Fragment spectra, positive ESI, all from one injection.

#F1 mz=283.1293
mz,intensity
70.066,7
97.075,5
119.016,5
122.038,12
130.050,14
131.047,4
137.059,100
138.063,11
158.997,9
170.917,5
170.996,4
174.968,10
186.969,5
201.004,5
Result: Fragments with one fitting formula: 130.050 C5H8NO3+, 70.066 C4H8N+. Tentative formulas, best first: C13H19N2O5+ (35% of fragment height). Eluted at 0.8 min.

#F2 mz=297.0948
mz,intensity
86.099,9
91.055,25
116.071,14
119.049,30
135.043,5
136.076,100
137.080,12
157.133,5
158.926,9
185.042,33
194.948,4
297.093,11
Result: Fragments with one fitting formula: 136.076 C8H10NO+, 116.071 C5H10NO2+, 91.055 C7H7+. Often a marker: 136.076 (tyrosine immonium), 91.055 (benzyl or tropylium); isomers are possible. Eluted at 3.0 min.

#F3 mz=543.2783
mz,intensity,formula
70.065,10,C4H8N+
143.119,10,C7H15N2O+
159.078,8,C6H11N2O3+
187.072,23,
198.122,26,C7H14N6O+•
226.119,58,C10H16N3O3+
247.131,14,C11H15N6O+
258.109,39,C10H16N3O5+
259.093,26,C10H15N2O6+
276.119,26,C10H18N3O6+
300.154,15,
356.142,28,C10H22N5O9+
373.170,100,
374.174,12,
Result: Ion C23H39N6O9+, likely [M+H]+ of C23H38N6O9; structure open. Eluted at 3.0 min.
Chance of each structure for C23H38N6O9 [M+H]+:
CCC(C)C(NC(=O)CN)C(=O)N1CCCC1C(=O)NC(CCC(N)=O)C(=O)NC(CCC(=O)O)C(=O)O (in silico), p=0.12
CC(C)CC(NC(=O)CN)C(=O)N1CCCC1C(=O)NC(CCC(N)=O)C(=O)NC(CCC(=O)O)C(=O)O (in silico), p=0.09
something else, p=0.79

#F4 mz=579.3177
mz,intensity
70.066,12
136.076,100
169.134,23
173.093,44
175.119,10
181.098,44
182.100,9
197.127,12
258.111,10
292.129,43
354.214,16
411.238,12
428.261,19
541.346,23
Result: Fragments with one fitting formula: 173.093 C7H13N2O3+, 169.134 C9H17N2O+, 136.076 C8H10NO+, 70.066 C4H8N+. Often a marker: 136.076 (tyrosine immonium); isomers are possible. Eluted at 3.8 min.

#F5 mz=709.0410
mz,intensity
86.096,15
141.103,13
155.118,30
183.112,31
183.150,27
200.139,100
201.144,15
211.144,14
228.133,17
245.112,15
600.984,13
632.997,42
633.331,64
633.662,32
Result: Fragments with one fitting formula: 155.118 C8H15N2O+, 86.096 C5H12N+. Eluted at 5.0 min.

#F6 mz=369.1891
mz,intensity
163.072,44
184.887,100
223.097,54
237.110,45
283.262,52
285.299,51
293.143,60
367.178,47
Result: Tentative composition C17H30NaO7+. Another ion of the same compound would help confirm this. Eluted at 10.2 min.

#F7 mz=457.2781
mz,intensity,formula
123.041,7,C5H8NaO2+
179.068,4,C8H12NaO3+
181.083,6,C8H14NaO3+
193.080,4,
197.080,5,
207.103,5,C12H15O3+
209.078,5,C9H14NaO4+
211.095,4,C9H16NaO4+
235.130,3,C12H20NaO3+
237.109,4,
295.153,4,C14H24NaO5+
455.230,5,
455.337,4,
457.276,100,precursor
Result: Tentative composition C22H42NaO8+. A better scan would help confirm this. Eluted at 12.7 min.
Chance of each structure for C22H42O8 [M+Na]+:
CCCCCCCCCCCC(=O)OCC(O)C1OCC(OCCO)C1OCCO, p=0.12
something else, p=0.88

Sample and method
Source given for the study: food metagenome
MS platform: maXis
Study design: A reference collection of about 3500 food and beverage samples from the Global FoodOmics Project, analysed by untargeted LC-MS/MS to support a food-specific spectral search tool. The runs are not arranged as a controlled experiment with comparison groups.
Run details: material: food and beverage; extract: ethanol; method: C18 RP-UHPLC, Bruker maXis Impact Q-TOF, positive mode LC-MS/MS
Project: Global Foodomics dataset 3500
Tags: food
MassIVE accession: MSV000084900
